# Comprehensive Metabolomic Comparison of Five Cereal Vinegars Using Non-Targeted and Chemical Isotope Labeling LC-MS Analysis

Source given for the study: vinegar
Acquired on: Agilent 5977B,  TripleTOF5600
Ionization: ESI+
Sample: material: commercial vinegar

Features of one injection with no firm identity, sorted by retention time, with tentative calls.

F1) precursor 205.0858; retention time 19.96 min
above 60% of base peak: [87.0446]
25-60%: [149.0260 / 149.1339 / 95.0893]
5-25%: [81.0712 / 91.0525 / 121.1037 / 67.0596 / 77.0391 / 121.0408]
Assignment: Ion formula probably C12H13O3+. This spectrum alone may not be enough to confirm it. Some main peaks are unassigned, so the spectrum may be mixed.

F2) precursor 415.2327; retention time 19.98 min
above 60% of base peak: [415.2314 [C22H31N4O4+ precursor] / 369.1883 / 312.1733]
25-60%: [256.1826 / 369.2072 [C21H27N3O3+•] / 302.1577 / 132.0843]
5-25%: [238.1577 [C17H20N+] / 330.1818 [C18H24N3O3+] / 189.1040]
Assignment: Ion formula probably C22H31N4O4+.

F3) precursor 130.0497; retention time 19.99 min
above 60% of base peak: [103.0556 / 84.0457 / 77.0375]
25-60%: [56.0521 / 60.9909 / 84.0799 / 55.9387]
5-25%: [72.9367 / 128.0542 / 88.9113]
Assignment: The ion is C5H8NO3+.

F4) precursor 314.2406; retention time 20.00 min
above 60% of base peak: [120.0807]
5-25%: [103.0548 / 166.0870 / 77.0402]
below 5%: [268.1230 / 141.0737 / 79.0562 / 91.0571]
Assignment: By mass alone: 103.0548 C8H7+.

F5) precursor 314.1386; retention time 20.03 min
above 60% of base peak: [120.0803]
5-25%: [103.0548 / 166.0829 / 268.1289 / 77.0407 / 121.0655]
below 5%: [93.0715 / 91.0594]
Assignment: By mass alone: 121.0655 C8H9O+, 103.0548 C8H7+.

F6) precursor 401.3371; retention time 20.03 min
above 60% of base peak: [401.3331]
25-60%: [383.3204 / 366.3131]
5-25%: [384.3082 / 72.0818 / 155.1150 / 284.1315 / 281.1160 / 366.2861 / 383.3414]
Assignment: By mass alone: 72.0818 C4H10N+.

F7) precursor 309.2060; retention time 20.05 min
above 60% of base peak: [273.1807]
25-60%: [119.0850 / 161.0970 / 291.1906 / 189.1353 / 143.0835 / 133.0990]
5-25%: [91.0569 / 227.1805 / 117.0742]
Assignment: The ion is C18H29O4+. Some main peaks are unassigned, so the spectrum may be mixed.

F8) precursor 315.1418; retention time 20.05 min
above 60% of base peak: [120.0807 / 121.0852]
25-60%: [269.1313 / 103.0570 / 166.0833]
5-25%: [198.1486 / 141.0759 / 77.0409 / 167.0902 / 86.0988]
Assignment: By mass alone: 121.0852 C5H13O3+, 120.0807 C8H10N+. Often a marker: 120.0807 (phenylalanine immonium); isomers are possible.

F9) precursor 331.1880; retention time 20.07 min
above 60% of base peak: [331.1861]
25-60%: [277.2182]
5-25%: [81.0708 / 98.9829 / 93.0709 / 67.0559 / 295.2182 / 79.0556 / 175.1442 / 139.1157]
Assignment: The ion is C18H28NaO4+. Another ion of the same compound would help confirm this.

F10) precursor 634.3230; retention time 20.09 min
above 60% of base peak: [263.1389 [C14H19N2O3+]]
5-25%: [634.3232 [C34H44N5O7+ precursor] / 70.0672]
below 5%: [376.2227 [C20H30N3O4+]]
Assignment: Ion formula probably C34H44N5O7+.

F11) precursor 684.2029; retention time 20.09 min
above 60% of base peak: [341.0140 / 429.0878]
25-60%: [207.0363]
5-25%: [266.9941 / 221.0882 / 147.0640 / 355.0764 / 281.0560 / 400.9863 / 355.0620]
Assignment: Likely siloxane background ion.

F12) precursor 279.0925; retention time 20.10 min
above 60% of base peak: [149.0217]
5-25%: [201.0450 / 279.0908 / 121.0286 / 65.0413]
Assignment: The ion is C18H16OP+. This scan alone may not settle the call. Some main peaks are unassigned, so the spectrum may be mixed.

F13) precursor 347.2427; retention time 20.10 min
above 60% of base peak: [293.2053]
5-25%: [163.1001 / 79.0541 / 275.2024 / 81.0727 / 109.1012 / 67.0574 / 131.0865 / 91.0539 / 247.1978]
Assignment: Ion formula probably C18H35O6+. This spectrum alone may not be enough to confirm it.

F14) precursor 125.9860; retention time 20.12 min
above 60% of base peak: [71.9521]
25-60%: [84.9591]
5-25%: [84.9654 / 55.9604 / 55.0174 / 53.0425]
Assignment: Likely inorganic or metal-containing ion.

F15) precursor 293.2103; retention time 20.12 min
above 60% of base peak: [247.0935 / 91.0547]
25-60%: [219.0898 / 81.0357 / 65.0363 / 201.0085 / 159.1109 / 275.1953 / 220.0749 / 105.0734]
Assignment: Ion formula probably C18H29O3+. This scan alone may not settle the call. Some main peaks are unassigned, so the spectrum may be mixed.
